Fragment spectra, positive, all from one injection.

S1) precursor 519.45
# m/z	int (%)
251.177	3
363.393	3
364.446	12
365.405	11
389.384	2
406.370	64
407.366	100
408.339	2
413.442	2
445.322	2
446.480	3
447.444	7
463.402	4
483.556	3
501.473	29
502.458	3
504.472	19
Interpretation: No confident formula. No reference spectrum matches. It comes off at 42.1 min.

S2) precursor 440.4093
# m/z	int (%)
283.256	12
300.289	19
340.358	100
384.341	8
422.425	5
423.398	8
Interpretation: No confident formula. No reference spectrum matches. It comes off at 43.3 min.

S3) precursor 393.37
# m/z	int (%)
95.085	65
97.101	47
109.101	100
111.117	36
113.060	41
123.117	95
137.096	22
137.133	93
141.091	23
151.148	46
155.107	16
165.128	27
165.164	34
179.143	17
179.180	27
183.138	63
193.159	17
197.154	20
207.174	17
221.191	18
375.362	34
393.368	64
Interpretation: Small ions: 165.164 C12H21+, 165.128 C11H17O+, 155.107 C9H15O2+, 151.148 C11H19+, 141.091 C8H13O2+, 137.133 C10H17+, 137.096 C9H13O+, 123.117 C9H15+, 113.060 C6H9O2+, 111.117 C8H15+, 109.101 C8H13+, 97.101 C7H13+, 95.085 C7H11+. No confident formula. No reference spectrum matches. It comes off at 42.6 min.

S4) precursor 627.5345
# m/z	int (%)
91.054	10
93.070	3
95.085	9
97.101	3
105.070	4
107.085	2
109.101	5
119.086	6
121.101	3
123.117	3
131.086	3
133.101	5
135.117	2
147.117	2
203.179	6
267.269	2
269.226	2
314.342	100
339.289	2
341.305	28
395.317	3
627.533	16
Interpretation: Small ions: 119.086 C9H11+, 109.101 C8H13+, 95.085 C7H11+, 91.054 C7H7+. No confident formula. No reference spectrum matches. It comes off at 43.9 min.

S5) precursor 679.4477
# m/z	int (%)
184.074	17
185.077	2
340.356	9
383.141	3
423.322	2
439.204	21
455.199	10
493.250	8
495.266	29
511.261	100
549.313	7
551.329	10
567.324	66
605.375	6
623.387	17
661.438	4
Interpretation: No confident formula. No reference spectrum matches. It comes off at 48.0 min.

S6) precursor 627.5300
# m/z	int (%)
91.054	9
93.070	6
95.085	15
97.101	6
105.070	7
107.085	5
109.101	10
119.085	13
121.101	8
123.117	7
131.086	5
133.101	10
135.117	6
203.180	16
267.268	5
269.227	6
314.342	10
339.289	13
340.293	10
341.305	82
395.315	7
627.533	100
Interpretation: Small ions: 135.117 C10H15+, 133.101 C10H13+, 131.086 C10H11+, 123.117 C9H15+, 121.101 C9H13+, 119.085 C9H11+, 109.101 C8H13+, 107.085 C8H11+, 105.070 C8H9+, 97.101 C7H13+, 95.085 C7H11+, 93.070 C7H9+, 91.054 C7H7+. No confident formula. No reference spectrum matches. It comes off at 47.2 min.

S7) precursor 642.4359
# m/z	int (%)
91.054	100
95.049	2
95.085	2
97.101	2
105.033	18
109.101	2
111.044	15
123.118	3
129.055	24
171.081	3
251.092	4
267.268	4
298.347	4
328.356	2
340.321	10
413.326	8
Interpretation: Small ions: 91.054 C7H7+. Possible markers: 91.054 (benzyl or tropylium). No confident formula. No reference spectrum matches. It comes off at 42.8 min.

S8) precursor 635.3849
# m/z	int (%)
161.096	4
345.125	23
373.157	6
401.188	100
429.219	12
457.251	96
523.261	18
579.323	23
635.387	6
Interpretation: No confident formula. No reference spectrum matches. It comes off at 41.7 min.

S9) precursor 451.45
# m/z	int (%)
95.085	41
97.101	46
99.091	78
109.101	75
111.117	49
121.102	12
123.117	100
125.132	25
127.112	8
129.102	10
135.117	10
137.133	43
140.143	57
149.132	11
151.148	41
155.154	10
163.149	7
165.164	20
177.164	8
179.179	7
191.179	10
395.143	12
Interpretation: Small ions: 165.164 C12H21+, 163.149 C12H19+, 155.154 C9H19N2+, 151.148 C11H19+, 149.132 C11H17+, 140.143 C9H18N+, 137.133 C10H17+, 135.117 C10H15+, 125.132 C9H17+, 123.117 C9H15+, 121.102 C9H13+, 111.117 C8H15+, 109.101 C8H13+, 99.091 C5H11N2+, 97.101 C7H13+, 95.085 C7H11+. No confident formula. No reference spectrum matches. It comes off at 47.4 min.

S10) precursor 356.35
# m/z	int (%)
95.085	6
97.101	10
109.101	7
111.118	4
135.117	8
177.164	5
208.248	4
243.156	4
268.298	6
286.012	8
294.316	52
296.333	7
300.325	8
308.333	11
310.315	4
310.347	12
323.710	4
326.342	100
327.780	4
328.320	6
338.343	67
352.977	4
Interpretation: Small ions: 135.117 C10H15+, 109.101 C8H13+, 97.101 C7H13+, 95.085 C7H11+. No confident formula. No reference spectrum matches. It comes off at 45.6 min.

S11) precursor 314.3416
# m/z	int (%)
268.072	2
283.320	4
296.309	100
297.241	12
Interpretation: No confident formula. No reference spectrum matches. It comes off at 46.6 min.

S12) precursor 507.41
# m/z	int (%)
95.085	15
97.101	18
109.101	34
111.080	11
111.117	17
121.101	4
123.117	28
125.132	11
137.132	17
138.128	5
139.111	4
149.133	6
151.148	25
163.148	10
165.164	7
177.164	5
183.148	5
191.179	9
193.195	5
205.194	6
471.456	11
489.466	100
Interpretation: Small ions: 165.164 C12H21+, 163.148 C12H19+, 151.148 C11H19+, 149.133 C11H17+, 137.132 C10H17+, 125.132 C9H17+, 123.117 C9H15+, 111.117 C8H15+, 109.101 C8H13+, 97.101 C7H13+, 95.085 C7H11+. No confident formula. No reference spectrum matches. It comes off at 43.0 min.

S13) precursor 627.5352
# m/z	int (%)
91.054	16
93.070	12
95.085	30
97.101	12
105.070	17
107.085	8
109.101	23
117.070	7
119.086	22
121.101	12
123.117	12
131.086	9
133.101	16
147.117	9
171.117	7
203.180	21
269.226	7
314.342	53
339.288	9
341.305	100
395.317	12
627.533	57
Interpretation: Small ions: 171.117 C13H15+, 147.117 C11H15+, 133.101 C10H13+, 131.086 C10H11+, 123.117 C9H15+, 121.101 C9H13+, 119.086 C9H11+, 117.070 C9H9+, 109.101 C8H13+, 107.085 C8H11+, 105.070 C8H9+, 97.101 C7H13+, 95.085 C7H11+, 93.070 C7H9+, 91.054 C7H7+. Possible markers: 91.054 (benzyl or tropylium). No confident formula. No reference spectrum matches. It comes off at 46.2 min.

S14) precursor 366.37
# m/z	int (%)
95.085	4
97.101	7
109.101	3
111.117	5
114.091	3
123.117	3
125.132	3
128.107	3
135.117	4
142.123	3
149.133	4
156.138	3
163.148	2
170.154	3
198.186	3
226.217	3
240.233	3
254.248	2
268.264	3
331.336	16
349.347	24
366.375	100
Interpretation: Small ions: 163.148 C12H19+, 149.133 C11H17+, 135.117 C10H15+, 125.132 C9H17+, 123.117 C9H15+, 111.117 C8H15+, 109.101 C8H13+, 97.101 C7H13+, 95.085 C7H11+. No confident formula. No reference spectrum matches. It comes off at 46.4 min.

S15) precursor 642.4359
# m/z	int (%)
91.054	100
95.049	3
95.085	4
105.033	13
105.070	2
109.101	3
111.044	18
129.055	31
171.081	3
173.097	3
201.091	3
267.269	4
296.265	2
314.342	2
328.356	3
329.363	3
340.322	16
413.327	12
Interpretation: Small ions: 91.054 C7H7+. Possible markers: 91.054 (benzyl or tropylium). No confident formula. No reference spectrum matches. It comes off at 41.7 min.

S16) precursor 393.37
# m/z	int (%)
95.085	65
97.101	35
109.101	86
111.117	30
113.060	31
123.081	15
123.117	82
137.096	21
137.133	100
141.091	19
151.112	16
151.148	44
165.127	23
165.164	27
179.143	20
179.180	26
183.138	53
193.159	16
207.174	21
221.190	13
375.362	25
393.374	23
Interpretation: Small ions: 165.164 C12H21+, 151.148 C11H19+, 151.112 C10H15O+, 141.091 C8H13O2+, 137.133 C10H17+, 123.117 C9H15+, 111.117 C8H15+, 109.101 C8H13+, 97.101 C7H13+, 95.085 C7H11+. No confident formula. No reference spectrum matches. It comes off at 44.7 min.

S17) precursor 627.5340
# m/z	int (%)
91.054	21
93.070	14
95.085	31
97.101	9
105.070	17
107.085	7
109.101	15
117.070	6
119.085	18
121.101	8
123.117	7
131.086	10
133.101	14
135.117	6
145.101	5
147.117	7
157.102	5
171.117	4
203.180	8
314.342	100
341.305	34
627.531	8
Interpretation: Small ions: 147.117 C11H15+, 135.117 C10H15+, 133.101 C10H13+, 131.086 C10H11+, 123.117 C9H15+, 121.101 C9H13+, 119.085 C9H11+, 117.070 C9H9+, 109.101 C8H13+, 107.085 C8H11+, 105.070 C8H9+, 97.101 C7H13+, 95.085 C7H11+, 93.070 C7H9+, 91.054 C7H7+. Possible markers: 91.054 (benzyl or tropylium). No confident formula. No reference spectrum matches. It comes off at 45.0 min.

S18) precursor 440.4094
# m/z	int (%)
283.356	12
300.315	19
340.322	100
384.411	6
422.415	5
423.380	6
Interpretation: No confident formula. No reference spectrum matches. It comes off at 44.4 min.

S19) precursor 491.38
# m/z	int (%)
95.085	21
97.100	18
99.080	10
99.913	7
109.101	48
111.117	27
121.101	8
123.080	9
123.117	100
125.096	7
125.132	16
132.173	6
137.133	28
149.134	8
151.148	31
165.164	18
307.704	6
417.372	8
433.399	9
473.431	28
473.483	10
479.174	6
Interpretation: Small ions: 165.164 C12H21+, 151.148 C11H19+, 137.133 C10H17+, 125.132 C9H17+, 123.117 C9H15+, 121.101 C9H13+, 111.117 C8H15+, 109.101 C8H13+, 97.100 C7H13+, 95.085 C7H11+. No confident formula. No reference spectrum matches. It comes off at 44.1 min.

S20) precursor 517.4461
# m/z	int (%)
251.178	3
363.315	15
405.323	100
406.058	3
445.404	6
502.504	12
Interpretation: No confident formula. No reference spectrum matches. It comes off at 42.4 min.

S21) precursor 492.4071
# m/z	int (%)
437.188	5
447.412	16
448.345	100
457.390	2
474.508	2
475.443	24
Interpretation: No confident formula. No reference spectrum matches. It comes off at 43.3 min.

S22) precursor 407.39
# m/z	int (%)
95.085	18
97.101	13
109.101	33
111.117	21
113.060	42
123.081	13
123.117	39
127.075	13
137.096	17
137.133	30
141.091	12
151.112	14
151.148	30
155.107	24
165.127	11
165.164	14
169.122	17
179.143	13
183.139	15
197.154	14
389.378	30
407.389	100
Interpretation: Small ions: 165.164 C12H21+, 155.107 C9H15O2+, 151.148 C11H19+, 151.112 C10H15O+, 141.091 C8H13O2+, 137.133 C10H17+, 123.117 C9H15+, 111.117 C8H15+, 109.101 C8H13+, 97.101 C7H13+, 95.085 C7H11+. No confident formula. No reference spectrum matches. It comes off at 45.5 min.

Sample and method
Organism or sample type: Homo sapiens
MS platform: LTQ Orbitrap Velos
Method: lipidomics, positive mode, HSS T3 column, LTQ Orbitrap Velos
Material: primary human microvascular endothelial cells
Extract: MPLEx chloroform phase (lipids)
Treatment: mock infection
Time: 36 h
Dataset: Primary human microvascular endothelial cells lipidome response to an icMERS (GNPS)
Keywords: omics, lipidomics, MERS-CoV
MassIVE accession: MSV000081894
